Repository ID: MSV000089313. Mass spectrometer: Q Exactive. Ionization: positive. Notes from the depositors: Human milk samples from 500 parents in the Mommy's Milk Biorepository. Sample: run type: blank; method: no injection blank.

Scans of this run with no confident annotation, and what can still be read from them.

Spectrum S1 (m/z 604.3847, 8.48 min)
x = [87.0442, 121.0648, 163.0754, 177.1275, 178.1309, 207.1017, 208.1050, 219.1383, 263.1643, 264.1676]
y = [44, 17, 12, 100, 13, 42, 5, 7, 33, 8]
label = ["C4H7O2+", "C8H9O+", "C10H11O2+", "C12H17O+", "", "C12H15O3+", "", "C14H19O2+", "C16H23O3+", ""]
Interpretation: [M+NH4]+ of C34H50O8, probably Cc1cc(CCC(=O)OCCOCCOCCOC(=O)CCc2cc(C)c(O)c(C(C)(C)C)c2)cc(C(C)(C)C)c1O. Class: Benzene and substituted derivatives. Estimated probability 0.85.
Structure candidates for C34H50O8 [M+NH4]+, most likely first: Cc1cc(CCC(=O)OCCOCCOCCOC(=O)CCc2cc(C)c(O)c(C(C)(C)C)c2)cc(C(C)(C)C)c1O (0.85); none of these (0.15)

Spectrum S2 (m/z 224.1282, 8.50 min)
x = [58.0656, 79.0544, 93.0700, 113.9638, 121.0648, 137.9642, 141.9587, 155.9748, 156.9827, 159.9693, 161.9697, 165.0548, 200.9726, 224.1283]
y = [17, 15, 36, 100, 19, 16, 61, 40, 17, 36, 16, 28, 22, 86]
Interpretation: The ion is C12H18NO3+. A better scan would help confirm this. Some main peaks are unassigned, so the spectrum may be mixed.

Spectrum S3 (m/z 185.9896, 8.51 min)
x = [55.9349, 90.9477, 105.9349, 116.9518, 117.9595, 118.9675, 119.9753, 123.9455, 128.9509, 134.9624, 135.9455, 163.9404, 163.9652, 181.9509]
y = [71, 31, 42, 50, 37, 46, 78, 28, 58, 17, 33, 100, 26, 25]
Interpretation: Likely inorganic or metal-containing ion. Estimated probability 0.80.

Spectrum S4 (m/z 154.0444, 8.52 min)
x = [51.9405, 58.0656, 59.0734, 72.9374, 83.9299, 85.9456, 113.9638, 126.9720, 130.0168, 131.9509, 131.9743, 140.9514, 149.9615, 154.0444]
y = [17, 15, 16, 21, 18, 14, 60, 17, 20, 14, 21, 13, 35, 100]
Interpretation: Likely metal adduct ion. Estimated probability 0.58.

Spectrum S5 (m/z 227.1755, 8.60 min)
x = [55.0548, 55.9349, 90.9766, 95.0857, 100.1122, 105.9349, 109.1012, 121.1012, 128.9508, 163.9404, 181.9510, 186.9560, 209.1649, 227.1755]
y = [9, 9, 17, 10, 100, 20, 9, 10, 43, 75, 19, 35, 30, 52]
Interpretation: Ion formula probably C12H23N2O2+. Some main peaks are unassigned, so the spectrum may be mixed.

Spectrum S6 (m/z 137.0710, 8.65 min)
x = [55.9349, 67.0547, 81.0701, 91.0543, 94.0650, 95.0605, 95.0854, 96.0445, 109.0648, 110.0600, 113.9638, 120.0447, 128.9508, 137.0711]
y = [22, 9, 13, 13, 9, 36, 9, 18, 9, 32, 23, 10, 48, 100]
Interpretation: The ion is C7H9N2O+.

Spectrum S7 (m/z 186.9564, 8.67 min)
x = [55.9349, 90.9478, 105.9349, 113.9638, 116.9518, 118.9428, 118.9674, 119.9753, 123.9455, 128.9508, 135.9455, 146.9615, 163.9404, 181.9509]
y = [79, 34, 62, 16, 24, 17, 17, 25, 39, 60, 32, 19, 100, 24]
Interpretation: Likely inorganic or metal-containing ion. Estimated probability 0.80.

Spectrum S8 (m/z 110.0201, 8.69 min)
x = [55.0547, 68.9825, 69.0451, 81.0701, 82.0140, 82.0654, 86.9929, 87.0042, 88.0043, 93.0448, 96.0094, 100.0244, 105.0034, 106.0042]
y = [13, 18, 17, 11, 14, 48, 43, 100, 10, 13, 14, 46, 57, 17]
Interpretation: Likely magnesium adduct ion: MgC2H4N3O+. Estimated probability 0.65.
